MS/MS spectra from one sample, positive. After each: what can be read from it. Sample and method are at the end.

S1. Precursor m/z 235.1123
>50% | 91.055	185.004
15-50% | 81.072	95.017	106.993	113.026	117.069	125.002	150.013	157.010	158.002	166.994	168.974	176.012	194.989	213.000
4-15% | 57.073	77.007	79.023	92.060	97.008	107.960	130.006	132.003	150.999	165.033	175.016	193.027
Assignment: Low-mass fragments fit 117.069 C9H9+, 91.055 C7H7+. Observed at 6.7 min.

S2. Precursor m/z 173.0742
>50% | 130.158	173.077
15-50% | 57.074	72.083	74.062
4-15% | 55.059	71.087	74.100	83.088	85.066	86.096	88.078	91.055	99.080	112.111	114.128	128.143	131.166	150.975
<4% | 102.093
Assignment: Low-mass fragments fit 86.096 C5H12N+. Observed at 14.8 min.

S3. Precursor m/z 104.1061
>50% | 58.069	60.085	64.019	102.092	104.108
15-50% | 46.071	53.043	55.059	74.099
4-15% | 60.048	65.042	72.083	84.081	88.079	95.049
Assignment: Tentative composition C5H14NO+. Much of the strong signal is not assigned to this ion. Observed at 11.4 min.

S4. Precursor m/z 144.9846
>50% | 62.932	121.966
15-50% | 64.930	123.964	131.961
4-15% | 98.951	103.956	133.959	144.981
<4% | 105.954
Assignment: Likely inorganic or metal-containing ion. Observed at 14.6 min.

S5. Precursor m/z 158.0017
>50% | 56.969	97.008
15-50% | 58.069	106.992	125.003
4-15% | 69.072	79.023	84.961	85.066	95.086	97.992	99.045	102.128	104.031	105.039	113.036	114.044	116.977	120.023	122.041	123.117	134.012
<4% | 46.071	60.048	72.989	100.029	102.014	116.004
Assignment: Probably not a sample metabolite as such: calcium adduct ion, CaC6H4N3+. Observed at 5.6 min.

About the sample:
Species: Taonia atomaria
Mass spectrometer: LCMS-qTOF
Study design: Surface metabolites of the brown alga Taonia atomaria were extracted by a brief methanol dip as part of the EMBRC-France EMPREINTES project.
Preparation in this study: Algal surface extracted for 5 s in methanol; analysed by LC-qTOF mass spectrometry.
Material: algal surface extract
Extract: methanol, 5 s surface dip
Study: Taonia atomaria EMPREINTES project
Keywords: Seaweed Surface Metabolomics
